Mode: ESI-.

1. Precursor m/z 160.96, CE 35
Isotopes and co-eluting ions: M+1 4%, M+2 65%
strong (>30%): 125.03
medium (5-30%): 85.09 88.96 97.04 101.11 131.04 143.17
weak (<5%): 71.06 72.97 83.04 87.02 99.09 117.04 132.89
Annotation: Ion formula probably C6H3Cl2O-. A better scan would help confirm this. Retention 41.3 min.

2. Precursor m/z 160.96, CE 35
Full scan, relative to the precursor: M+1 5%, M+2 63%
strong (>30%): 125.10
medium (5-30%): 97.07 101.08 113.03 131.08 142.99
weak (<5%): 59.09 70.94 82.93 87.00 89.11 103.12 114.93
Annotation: Ion formula probably C6H3Cl2O-. A better scan would help confirm this. Retention 41.3 min.

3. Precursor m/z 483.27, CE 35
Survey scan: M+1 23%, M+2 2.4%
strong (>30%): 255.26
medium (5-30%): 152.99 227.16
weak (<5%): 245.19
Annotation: Ion formula probably C22H44O9P-. A better scan would help confirm this. Retention 41.3 min.

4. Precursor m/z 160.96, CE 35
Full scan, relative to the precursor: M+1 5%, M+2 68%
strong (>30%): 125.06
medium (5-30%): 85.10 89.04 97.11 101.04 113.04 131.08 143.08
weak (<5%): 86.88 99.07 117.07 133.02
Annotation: Ion formula probably C6H3Cl2O-. A better scan would help confirm this. Retention 41.4 min.

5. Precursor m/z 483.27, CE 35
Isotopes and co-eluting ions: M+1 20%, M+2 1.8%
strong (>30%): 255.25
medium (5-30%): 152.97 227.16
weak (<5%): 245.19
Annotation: Ion formula probably C22H44O9P-. A better scan would help confirm this. Retention 41.4 min.

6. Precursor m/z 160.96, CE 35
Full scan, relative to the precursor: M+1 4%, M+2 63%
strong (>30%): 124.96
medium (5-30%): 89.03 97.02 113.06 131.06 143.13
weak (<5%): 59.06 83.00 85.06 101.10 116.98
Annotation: Ion formula probably C6H3Cl2O-. A better scan would help confirm this. Retention 41.4 min.

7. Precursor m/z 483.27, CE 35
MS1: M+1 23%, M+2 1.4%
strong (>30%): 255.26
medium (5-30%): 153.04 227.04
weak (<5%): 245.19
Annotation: Ion formula probably C22H44O9P-. A better scan would help confirm this. Retention 41.4 min.

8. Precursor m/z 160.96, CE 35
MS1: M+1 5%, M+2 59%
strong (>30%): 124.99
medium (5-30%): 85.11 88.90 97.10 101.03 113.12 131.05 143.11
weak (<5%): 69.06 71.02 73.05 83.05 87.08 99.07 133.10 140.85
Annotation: Ion formula probably C6H3Cl2O-. A better scan would help confirm this. Retention 41.4 min.

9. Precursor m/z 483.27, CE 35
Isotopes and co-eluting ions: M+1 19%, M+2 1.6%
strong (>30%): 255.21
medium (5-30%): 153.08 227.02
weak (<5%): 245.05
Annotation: Ion formula probably C22H44O9P-. A better scan would help confirm this. Retention 41.4 min.

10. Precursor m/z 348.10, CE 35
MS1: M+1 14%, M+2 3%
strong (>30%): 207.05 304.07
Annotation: Tentatively Ampicillin, CC1(C)SC2C(NC(=O)C(N)c3ccccc3)C(=O)N2C1C(=O)O or a related isomer (C16H19N3O4S, [M-H]-). A better scan would help confirm this. Confidence 0.54. Retention 41.4 min.
Structure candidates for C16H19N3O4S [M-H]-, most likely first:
Ampicillin, CC1(C)SC2C(NC(=O)C(N)c3ccccc3)C(=O)N2C1C(=O)O 54%
Penicillin T, CC1(C)SC2C(NC(=O)Cc3ccc(N)cc3)C(=O)N2C1C(=O)O 3%
other 43%

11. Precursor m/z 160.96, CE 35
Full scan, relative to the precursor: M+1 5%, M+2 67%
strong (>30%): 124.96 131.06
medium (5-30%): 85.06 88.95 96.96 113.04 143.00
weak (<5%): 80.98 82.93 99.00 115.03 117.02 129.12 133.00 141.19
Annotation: Ion formula probably C6H3Cl2O-. A better scan would help confirm this. Retention 41.4 min.

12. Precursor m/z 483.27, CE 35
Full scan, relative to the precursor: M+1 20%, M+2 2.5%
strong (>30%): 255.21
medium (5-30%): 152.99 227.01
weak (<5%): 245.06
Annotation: Ion formula probably C22H44O9P-. A better scan would help confirm this. Retention 41.5 min.

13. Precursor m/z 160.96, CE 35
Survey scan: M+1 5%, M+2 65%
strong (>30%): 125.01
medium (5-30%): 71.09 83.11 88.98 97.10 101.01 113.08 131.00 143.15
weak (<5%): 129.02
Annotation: Ion formula probably C6H3Cl2O-. A better scan would help confirm this. Retention 41.5 min.

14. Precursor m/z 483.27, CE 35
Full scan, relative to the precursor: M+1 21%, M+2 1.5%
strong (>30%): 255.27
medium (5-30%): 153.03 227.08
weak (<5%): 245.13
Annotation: Ion formula probably C22H44O9P-. A better scan would help confirm this. Retention 41.5 min.

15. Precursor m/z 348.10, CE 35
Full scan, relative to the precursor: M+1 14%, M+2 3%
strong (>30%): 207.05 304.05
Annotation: Tentatively Ampicillin, CC1(C)SC2C(NC(=O)C(N)c3ccccc3)C(=O)N2C1C(=O)O or a related isomer (C16H19N3O4S, [M-H]-). A better scan would help confirm this. Confidence 0.54. Retention 41.5 min.
Structure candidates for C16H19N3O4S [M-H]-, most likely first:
Ampicillin, CC1(C)SC2C(NC(=O)C(N)c3ccccc3)C(=O)N2C1C(=O)O 54%
Penicillin T, CC1(C)SC2C(NC(=O)Cc3ccc(N)cc3)C(=O)N2C1C(=O)O 3%
other 43%

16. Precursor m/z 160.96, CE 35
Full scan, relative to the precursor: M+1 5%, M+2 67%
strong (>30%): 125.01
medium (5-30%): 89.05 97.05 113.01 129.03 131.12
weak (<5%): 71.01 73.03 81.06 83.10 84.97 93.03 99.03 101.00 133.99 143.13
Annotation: Ion formula probably C6H3Cl2O-. A better scan would help confirm this. Retention 41.5 min.

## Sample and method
Listed for the study as a whole: Jatropha curcas, blank sample
Instrument: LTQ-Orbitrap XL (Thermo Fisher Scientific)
Run details: tissue: fruit; isolate: KDRI2022_SE15_JC0004; dev stage: stage 4; organism: Jatropha curcas
Project: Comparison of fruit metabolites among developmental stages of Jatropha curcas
